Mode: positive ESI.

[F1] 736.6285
133.0863:27 151.0775:14 177.1112:19 180.9922:12 195.1250:12 209.1503:14 239.1485:56 279.2294:18[C16H29N3O+•] 307.2613:15[C20H35O2+] 308.2607:15 309.2709:17 323.2561:31[C20H35O3+] 324.2526:26[C19H34NO3+] 325.2704:100 337.1089:24 343.2836:16 365.1319:32 421.3539:61[C22H50N2O3P+] 715.4940:15 733.5037:20 733.5366:18 734.5220:13
Which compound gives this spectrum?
Tentatively the lipid SM 35:0;O2 (C40H83N2O6P, [M+NH4]+). This scan alone may not settle the call. Retention 10.3 min.

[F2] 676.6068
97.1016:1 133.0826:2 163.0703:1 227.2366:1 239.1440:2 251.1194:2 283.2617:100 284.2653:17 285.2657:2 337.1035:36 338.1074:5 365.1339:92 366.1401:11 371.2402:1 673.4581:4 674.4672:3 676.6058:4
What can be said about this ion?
[M+NH4]+ of C39H78O7; probably CCCCCCCCCCCCCCCC(=O)OCCOCCOCCOCCOCCOCCCCCCCCCCCCC or a near isomer. Retention 10.4 min.

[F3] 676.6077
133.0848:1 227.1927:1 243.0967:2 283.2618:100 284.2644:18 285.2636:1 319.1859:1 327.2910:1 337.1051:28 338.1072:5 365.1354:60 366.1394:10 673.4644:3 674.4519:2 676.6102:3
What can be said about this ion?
[M+NH4]+ of C39H78O7; probably CCCCCCCCCCCCCCCC(=O)OCCOCCOCCOCCOCCOCCCCCCCCCCCCC or a near isomer. Retention 10.4 min.

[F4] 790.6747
89.0591:3 131.0709:3 177.1123:3 183.2111:4 265.2527:3 307.2615:6[C20H35O2+] 309.2776:100[C20H37O2+] 310.2801:22 311.2901:12 334.2442:2 365.1339:4 366.1411:5 445.2281:5 446.2343:3 474.3585:3 720.6431:2 786.6343:6 787.5973:5 788.5247:3 788.5583:3 788.6068:4 790.6778:10[C45H92NO9+ (precursor)]
What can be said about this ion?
Ion formula probably C45H92NO9+. Retention 10.4 min.
Candidates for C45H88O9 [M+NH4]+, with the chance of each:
- CCCCCCCCC=CCCCCCCCC(=O)OCCOCCOCCOCCOCCOCCOCCOCCCCCCCCCCCCC (in silico), p=13%
- other, p=87%

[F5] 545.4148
97.1143:3 123.0448:3 163.1146:4 164.9211:3 173.1304:4 189.1676:3 205.0806:3 229.1590:3 235.1292:4 255.1134:3 261.1453:100[C14H22NaO3+] 262.1491:6 275.1584:3 283.2617:8[C18H35O2+] 287.1574:2 289.1710:3 290.1924:2 317.2177:3 337.1019:4 431.2634:3 525.3471:3 545.4157:22[C32H58NaO5+ (precursor)]
Annotation?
Ion formula probably C32H58NaO5+. This scan alone may not settle the call. Retention 10.4 min.

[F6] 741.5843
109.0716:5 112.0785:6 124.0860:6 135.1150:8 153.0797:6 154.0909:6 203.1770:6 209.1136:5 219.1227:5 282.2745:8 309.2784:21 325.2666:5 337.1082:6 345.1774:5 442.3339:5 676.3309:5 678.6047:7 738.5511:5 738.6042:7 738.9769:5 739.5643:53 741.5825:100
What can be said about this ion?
Ion formula probably C40H83N2NaO6P+. This ion alone may not settle the call. Retention 10.5 min.

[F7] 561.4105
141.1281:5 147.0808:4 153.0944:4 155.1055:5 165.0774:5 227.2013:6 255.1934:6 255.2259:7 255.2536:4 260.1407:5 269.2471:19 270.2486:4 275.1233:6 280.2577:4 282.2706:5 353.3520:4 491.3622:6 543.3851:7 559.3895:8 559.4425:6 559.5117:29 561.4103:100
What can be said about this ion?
Ion formula probably C34H57O6+. This scan alone may not settle the call. Retention 10.5 min.

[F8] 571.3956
111.0789:17 135.0857:10 151.1095:13[C8H16NaO+] 219.1361:9 229.0811:8 233.1538:8[C15H21O2+] 235.1604:9 269.2486:20 283.2586:97 301.1641:8[C15H25O6+] 309.2775:12[C20H37O2+] 310.2879:8 315.1571:100[C17H24NaO4+] 317.1598:9 337.1038:12 339.1844:9 365.1367:8 417.3318:33[C25H46NaO3+ loss of C8H10O3] 459.3381:10 569.4102:9 569.4724:8 571.3987:50[C33H56NaO6+ (precursor)]
What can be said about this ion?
Ion formula probably C33H56NaO6+. Retention 10.6 min.

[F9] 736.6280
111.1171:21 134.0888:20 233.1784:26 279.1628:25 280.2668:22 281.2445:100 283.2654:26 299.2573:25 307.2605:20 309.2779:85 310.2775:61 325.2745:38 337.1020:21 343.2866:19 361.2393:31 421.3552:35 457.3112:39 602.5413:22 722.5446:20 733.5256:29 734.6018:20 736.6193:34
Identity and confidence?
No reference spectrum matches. Formula: undetermined. By mass alone: 111.1171 C8H15+. Retention 10.6 min.

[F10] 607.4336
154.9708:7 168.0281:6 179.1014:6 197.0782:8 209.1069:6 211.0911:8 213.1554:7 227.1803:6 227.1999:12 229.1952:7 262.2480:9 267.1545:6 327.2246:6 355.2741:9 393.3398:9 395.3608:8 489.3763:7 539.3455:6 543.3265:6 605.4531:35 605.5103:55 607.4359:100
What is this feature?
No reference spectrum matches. Formula: undetermined. Retention 10.6 min.

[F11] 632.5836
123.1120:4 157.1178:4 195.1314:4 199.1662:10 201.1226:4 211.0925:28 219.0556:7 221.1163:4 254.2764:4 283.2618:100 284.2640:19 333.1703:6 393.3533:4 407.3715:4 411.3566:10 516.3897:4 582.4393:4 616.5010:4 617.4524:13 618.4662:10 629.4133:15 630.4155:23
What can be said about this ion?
Ion formula probably C37H78NO6+. This scan alone may not settle the call. Much of the strong signal is not assigned to this ion. Retention 10.6 min.

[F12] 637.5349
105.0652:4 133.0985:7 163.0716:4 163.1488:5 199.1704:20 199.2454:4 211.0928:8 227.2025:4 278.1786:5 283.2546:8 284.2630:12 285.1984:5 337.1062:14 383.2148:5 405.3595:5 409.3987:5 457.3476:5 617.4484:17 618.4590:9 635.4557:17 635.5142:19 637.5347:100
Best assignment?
Ion formula probably C39H73O6+. This scan alone may not settle the call. Retention 10.6 min.

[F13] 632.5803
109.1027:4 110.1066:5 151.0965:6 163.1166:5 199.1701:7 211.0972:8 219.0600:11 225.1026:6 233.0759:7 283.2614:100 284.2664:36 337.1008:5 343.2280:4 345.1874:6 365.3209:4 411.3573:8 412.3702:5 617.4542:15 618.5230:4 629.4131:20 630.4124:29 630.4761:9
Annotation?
Ion formula probably C37H78NO6+. This scan alone may not settle the call. Retention 10.7 min.

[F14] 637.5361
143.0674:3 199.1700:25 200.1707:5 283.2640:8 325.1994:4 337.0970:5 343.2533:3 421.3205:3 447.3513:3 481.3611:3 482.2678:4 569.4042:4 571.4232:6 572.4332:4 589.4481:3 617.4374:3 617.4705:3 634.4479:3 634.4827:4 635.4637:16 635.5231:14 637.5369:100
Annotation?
Ion formula probably C39H73O6+. This scan alone may not settle the call. Retention 10.7 min.

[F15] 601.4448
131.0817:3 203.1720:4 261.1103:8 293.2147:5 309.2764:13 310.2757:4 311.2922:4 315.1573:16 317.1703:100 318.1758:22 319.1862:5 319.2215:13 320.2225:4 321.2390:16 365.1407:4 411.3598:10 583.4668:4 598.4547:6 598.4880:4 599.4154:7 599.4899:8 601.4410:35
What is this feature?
Ion formula probably C37H61O6+. This scan alone may not settle the call. Much of the strong signal is not assigned to this ion. Retention 10.7 min.

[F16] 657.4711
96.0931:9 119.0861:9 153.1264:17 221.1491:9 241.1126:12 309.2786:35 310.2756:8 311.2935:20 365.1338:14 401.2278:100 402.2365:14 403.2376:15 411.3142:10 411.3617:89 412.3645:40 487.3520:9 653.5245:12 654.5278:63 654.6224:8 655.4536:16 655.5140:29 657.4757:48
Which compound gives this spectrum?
Ion formula probably C40H65O7+. This scan alone may not settle the call. Much of the strong signal is not assigned to this ion. Retention 10.7 min.

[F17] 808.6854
85.1023:3 117.0897:1 133.0854:4 177.1101:2 183.2086:3 227.2333:1 271.2589:1 283.1748:2 283.2612:100[C18H35O2+] 284.2658:24 285.2688:2 297.2830:1 307.2607:17[C20H35O2+] 308.2606:2 309.2817:1 315.2847:1 323.2550:2 324.2588:1 337.1055:2 499.3440:3 806.6637:2 808.6865:14[C45H94NO10+ (precursor)]
Best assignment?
[M+NH4]+ of C45H90O10; probably CCCCCCCCCCCCCCCC(=O)OCCOCCOCCOCCOCCOCCOCCOCCOCCCCCCCCCCCCC or a near isomer. Retention 10.7 min.
Candidates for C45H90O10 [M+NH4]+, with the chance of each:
- CCCCCCCCCCCCCCCC(=O)OCCOCCOCCOCCOCCOCCOCCOCCOCCCCCCCCCCCCC, p=73%
- other, p=27%

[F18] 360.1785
105.0326:100[C7H5O+] 106.0385:5 163.0733:47 164.0773:12 188.1458:4 234.1262:4 275.1595:4
Best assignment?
Ion formula probably C20H26NO5+. This ion alone may not settle the call. Retention 10.8 min.

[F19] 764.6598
117.0914:2 133.0884:1 155.1532:1 177.1087:3 183.2110:2 239.1466:1 283.2616:100[C18H35O2+] 284.2652:15 285.2671:2 291.2224:1 307.2611:19[C20H35O2+] 308.2684:6 309.2720:2 323.2490:1 324.2585:2 327.2866:1 337.1054:2 415.3428:1 546.4022:1 761.5952:2 762.5258:2 764.6597:10[C43H90NO9+ (precursor)]
Which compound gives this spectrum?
Ion formula probably C43H90NO9+. Retention 10.8 min.
Candidates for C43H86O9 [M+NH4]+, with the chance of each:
- CCCCCCCCCCCCCCCC(=O)OCCOCCOCCOCCOCCOCCOCCOCCCCCCCCCCCCC, p=48%
- other, p=52%

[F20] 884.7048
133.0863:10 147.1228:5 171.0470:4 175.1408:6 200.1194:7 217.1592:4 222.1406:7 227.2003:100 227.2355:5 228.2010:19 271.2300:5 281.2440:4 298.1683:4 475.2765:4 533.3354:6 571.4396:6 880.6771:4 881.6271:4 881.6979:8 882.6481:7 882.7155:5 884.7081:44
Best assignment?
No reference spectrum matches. Formula: undetermined. By mass alone: 147.1228 C5H15N4O+, 133.0863 C6H13O3+. Retention 10.9 min.

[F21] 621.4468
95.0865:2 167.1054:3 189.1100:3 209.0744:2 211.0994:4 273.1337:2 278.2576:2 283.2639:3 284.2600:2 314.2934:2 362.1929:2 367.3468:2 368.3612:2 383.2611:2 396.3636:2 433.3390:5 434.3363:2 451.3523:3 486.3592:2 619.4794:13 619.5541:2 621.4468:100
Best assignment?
Ion formula probably C38H62NaO5+. This ion alone may not settle the call. Retention 10.9 min.

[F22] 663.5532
109.0633:5 111.0798:3 137.1216:3 149.0949:3 195.0969:3 195.1446:3 255.2311:7[C16H31O2+] 269.2448:3 283.2614:86[C18H35O2+] 284.2689:18 308.2666:3 309.2769:8[C20H37O2+] 310.2763:4 311.2900:14 327.2125:3 367.3553:3 621.4489:4 660.4465:3 660.4916:8 661.4644:16 661.5286:11 663.5503:100[C41H75O6+ (precursor)]
Annotation?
Ion formula probably C41H75O6+. Retention 10.9 min.

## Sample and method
Sample origin: Homo sapiens
Instrument: maXis
Study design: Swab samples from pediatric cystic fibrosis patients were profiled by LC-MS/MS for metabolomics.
Clinical group: pediatric cystic fibrosis
Method: maXis LC-MS/MS
Project: Pediatric CF samples
Keywords: Cystic fibrosis, pediatric
Accession: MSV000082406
